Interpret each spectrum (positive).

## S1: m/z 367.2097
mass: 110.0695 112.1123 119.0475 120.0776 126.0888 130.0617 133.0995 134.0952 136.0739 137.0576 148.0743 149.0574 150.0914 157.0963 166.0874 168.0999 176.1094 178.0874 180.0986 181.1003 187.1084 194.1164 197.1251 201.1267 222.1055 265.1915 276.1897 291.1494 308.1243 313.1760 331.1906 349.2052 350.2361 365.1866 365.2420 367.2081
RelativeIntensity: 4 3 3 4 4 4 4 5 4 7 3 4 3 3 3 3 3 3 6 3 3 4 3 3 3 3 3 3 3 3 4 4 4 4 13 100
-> Tentative composition C20H31O6+. Another ion of the same compound would help confirm this. Eluted at 3.6 min.

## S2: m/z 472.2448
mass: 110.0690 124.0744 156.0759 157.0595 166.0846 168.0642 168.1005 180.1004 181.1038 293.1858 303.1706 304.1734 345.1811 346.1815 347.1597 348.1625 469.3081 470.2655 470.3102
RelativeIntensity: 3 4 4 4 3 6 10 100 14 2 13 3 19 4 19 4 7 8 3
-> Candidate ion formulas, none certain: C23H39NO7P+ (score 0.43, explains 81%). Eluted at 3.6 min.

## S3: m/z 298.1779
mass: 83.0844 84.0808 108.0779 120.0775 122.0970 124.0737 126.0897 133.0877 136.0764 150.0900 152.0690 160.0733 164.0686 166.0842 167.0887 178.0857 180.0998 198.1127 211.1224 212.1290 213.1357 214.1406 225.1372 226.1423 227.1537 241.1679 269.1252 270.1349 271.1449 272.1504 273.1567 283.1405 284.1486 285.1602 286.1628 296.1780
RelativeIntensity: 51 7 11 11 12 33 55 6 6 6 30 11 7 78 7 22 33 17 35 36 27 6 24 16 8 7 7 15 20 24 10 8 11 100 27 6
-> Small ions: 84.0808 C5H10N+, 83.0844 C6H11+. Eluted at 3.6 min.

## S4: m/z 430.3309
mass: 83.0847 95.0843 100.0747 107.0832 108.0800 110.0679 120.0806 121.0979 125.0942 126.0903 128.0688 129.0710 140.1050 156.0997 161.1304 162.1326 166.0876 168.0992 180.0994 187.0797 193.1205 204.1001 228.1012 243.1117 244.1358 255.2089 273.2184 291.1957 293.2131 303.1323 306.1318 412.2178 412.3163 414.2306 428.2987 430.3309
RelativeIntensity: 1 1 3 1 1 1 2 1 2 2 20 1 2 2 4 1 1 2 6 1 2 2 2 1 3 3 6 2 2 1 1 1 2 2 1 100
assignment: [C6H11+] [C7H11+] [C5H10NO+] [C8H11+] [C7H10N+] - [C8H10N+] - [C8H13O+] [C7H12NO+] [C6H10NO2+] - [C8H14NO+] [C8H14NO2+] [C12H17+] - - [C9H14NO2+] [C10H14NO2+] - [C12H17O2+] [C12H14NO2+] [C14H14NO2+] - - [C19H27+] [C19H29O+] - - - - - [C27H42NO2+ loss of H2O] - - [C27H44NO3+ precursor]
-> Tentative composition C27H44NO3+. This scan alone may not settle the call. Eluted at 3.6 min.

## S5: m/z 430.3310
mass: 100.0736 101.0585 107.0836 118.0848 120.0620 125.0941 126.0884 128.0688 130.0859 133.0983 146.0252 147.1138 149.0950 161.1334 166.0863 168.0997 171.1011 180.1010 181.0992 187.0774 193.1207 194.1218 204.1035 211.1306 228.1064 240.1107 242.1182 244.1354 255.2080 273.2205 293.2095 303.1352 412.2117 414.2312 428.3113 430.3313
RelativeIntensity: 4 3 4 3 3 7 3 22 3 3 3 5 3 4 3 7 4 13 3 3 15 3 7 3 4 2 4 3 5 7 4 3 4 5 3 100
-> Candidate ion formulas, none certain: C27H44NO3+ (score 0.77, explains 61%). The first would be C27H43NO3 as [M+H]+. Under C27H44NO3+: main product ions: 293.2095 C18H29O3+, 273.2205 C19H29O+, 255.2080 C19H27+, 211.1306 C12H19O3+, 193.1207 C12H17O2+, 181.0992 C14H13+, 180.1010 C10H14NO2+, 171.1011 C9H15O3+, 168.0997 C9H14NO2+, 149.0950 C10H13O+, 130.0859 C6H12NO2+, 128.0688 C6H10NO2+, 125.0941 C8H13O+, 118.0848 C5H12NO2+, 107.0836 C8H11+, 101.0585 C5H9O2+, 100.0736 C5H10NO+. Eluted at 3.7 min.

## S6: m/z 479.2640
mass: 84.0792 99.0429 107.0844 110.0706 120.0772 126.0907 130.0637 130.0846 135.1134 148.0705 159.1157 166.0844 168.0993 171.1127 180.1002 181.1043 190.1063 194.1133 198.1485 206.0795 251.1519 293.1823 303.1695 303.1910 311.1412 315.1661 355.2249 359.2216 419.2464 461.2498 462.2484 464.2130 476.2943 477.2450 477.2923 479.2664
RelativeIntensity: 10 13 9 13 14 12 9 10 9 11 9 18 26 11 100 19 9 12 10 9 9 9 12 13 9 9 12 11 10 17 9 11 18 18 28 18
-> Neutral losses: H2O to 461.2498. Small ions: 159.1157 C12H15+, 130.0637 C9H8N+, 107.0844 C8H11+, 84.0792 C5H10N+. Eluted at 3.7 min.

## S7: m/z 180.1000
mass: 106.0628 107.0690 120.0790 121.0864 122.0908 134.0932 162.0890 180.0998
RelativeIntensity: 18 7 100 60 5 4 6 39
assignment: [C7H8N+ loss of C3H6O2] - [C8H10N+ loss of C2H4O2] - - - [C10H12NO+ loss of H2O] [C10H14NO2+ precursor]
-> Likely formula C10H13NO2 ([M+H]+, ion C10H14NO2+). Likely class: Pyridines and derivatives. Eluted at 3.7 min.

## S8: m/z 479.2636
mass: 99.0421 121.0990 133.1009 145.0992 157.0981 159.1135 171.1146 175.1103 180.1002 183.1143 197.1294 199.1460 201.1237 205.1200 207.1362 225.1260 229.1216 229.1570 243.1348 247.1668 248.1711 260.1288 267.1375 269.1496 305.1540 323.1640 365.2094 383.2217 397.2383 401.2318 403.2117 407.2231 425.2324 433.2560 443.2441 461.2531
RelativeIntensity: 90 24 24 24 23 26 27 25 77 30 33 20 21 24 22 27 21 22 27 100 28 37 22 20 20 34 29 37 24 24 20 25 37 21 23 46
assignment: [C5H7O2+] [C9H13+] [C10H13+] [C11H13+] - - [C13H15+] [C12H15O+] - [C14H15+] [C15H17+] [C15H19+] [C14H17O+] [C13H17O2+] [C13H19O2+] [C16H17O+] [C15H17O2+] [C16H21O+] [C16H19O2+] [C16H23O2+] - - - [C18H21O2+] [C14H25O7+] [C14H27O8+] [C24H29O3+] - - - - - - [C25H37O6+ loss of CH2O2] - -
-> Likely formula C26H38O8 ([M+H]+, ion C26H39O8+). Eluted at 3.8 min.
Ranked candidates for C26H38O8 [M+H]+: C=C1CC2C(C)(CCC(=O)O)C(C(C)(C)O)CCC2(C)C2C(=O)OC(C)(C(=O)OC)C(=O)C12C, p=18% | C=C1CC2C(C)(CCC(=O)O)C(C(C)(C)O)CCC2(C)C2(C(=O)OC)C(=O)C(C)(O)C(=O)C12C, p=4% | none of these, p=78%

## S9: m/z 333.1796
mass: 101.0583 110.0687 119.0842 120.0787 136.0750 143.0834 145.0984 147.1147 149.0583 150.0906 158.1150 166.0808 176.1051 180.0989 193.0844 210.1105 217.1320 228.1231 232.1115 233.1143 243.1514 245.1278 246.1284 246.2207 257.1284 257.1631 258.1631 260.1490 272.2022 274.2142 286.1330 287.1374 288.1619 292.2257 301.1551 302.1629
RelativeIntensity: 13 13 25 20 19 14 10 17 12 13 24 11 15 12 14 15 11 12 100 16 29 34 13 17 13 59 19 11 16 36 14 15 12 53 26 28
assignment: [C5H9O2+] - [C9H11+] [C8H10N+] [C8H10NO+] [C11H11+] [C11H13+] [C11H15+] [C9H9O2+] [C9H12NO+] [C8H16NO2+] - [C11H14NO+] [C10H14NO2+] [C11H13O3+] [C11H16NO3+] [C13H17N2O+] - [C17H14N+] - - [C14H17N2O2+ loss of C4H8O2] - - - [C16H21N2O+ loss of C2H4O3] - - - - - [C16H19N2O3+ loss of C2H6O] - - - -
-> Likely formula C18H24N2O4 ([M+H]+, ion C18H25N2O4+). This scan alone may not settle the call. Eluted at 3.8 min.

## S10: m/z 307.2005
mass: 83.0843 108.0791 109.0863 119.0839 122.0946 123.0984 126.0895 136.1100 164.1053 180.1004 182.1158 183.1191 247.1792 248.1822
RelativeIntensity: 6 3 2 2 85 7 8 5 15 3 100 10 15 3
assignment: [C6H11+] - - - [C8H12N+] - [C7H12NO+] [C9H14N+] [C10H14NO+] - [C10H16NO2+] - [C15H23N2O+ loss of C2H4O2] -
-> Tentative composition C17H27N2O3+. Eluted at 3.8 min.

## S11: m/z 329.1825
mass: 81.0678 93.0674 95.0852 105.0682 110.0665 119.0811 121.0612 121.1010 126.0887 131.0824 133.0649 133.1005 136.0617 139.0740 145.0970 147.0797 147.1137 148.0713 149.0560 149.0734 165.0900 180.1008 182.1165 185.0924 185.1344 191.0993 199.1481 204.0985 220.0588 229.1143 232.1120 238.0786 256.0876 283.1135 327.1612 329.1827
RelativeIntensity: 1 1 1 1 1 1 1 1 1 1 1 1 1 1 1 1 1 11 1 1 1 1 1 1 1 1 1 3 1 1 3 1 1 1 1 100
assignment: - - [C7H11+] [C8H9+] - - [C6H10NaO+] [C9H13+] - - - [C10H13+] - [C8H11O2+] - [C10H11O+] - [C7H11NNaO+] [C7H10NaO2+] - [C10H13O2+] [C10H14NO2+] [C10H16NO2+] [C11H14NaO+] - - - - - - - - - - - [C17H26N2NaO3+ precursor]
-> Tentative composition C17H26N2NaO3+. This scan alone may not settle the call. Eluted at 3.8 min.

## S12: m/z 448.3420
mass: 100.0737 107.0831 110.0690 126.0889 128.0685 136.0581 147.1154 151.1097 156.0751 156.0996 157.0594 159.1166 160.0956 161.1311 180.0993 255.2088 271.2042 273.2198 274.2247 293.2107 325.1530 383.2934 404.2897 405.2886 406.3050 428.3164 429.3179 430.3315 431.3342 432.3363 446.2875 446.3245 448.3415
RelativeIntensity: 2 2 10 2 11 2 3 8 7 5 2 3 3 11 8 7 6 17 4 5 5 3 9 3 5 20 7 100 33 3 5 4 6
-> Composition C27H46NO4+; not identified further. Eluted at 3.9 min.

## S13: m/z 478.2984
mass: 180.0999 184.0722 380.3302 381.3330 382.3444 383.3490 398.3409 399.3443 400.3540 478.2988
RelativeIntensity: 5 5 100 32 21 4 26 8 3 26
assignment: [C10H14NO2+] [C12H10NO+] [C27H42N+ loss of H2O4S] - [C27H44N+ loss of O4S] - [C27H44NO+ loss of SO3] - - [C27H44NO4S+ precursor]
-> Tentative composition C27H44NO4S+. Likely class: Steroids and steroid derivatives. Eluted at 3.9 min.

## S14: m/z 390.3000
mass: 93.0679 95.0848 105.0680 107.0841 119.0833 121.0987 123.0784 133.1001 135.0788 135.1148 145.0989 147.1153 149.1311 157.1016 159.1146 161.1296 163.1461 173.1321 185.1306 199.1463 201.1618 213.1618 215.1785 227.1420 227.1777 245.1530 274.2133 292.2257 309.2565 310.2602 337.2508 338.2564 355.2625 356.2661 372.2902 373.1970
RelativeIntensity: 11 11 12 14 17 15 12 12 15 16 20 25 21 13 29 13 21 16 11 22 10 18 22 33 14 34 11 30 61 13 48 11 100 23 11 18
assignment: [C7H9+] [C7H11+] [C8H9+] [C8H11+] [C9H11+] [C9H13+] [C8H11O+] [C10H13+] [C9H11O+] [C10H15+] [C11H13+] [C11H15+] [C11H17+] - [C12H15+] [C12H17+] [C12H19+] [C13H17+] [C14H17+] [C15H19+] [C15H21+] [C16H21+] [C16H23+] - [C17H23+] [C16H21O2+] [C18H28NO+] [C18H30NO2+ loss of C6H10O] [C23H33+ loss of CH7NO3] - [C24H33O+ loss of 2 H2O + NH3] - - - - -
-> Tentative composition C24H40NO3+. Likely class: Steroids and steroid derivatives. Possibly formed in the source. Eluted at 3.9 min.

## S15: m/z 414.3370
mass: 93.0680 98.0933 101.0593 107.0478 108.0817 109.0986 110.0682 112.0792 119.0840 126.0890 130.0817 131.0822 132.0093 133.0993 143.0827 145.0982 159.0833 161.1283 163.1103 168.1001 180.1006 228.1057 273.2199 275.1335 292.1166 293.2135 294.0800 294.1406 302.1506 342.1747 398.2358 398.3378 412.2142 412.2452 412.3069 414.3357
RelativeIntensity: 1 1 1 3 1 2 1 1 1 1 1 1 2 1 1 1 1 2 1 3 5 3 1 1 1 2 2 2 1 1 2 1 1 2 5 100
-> Tentative composition C27H44NO2+. This scan alone may not settle the call. Eluted at 3.9 min.

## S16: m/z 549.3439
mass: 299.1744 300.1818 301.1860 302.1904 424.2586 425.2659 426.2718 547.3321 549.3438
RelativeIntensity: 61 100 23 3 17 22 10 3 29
assignment: - - - - - [C27H37O4+] - - [C32H45N4O4+ precursor]
-> Likely formula C32H44N4O4 ([M+H]+, ion C32H45N4O4+). Likely class: Tetrapyrroles and derivatives. This scan alone may not settle the call. Eluted at 4.0 min.

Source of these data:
Source: Homo sapiens
MS platform: maXis
Study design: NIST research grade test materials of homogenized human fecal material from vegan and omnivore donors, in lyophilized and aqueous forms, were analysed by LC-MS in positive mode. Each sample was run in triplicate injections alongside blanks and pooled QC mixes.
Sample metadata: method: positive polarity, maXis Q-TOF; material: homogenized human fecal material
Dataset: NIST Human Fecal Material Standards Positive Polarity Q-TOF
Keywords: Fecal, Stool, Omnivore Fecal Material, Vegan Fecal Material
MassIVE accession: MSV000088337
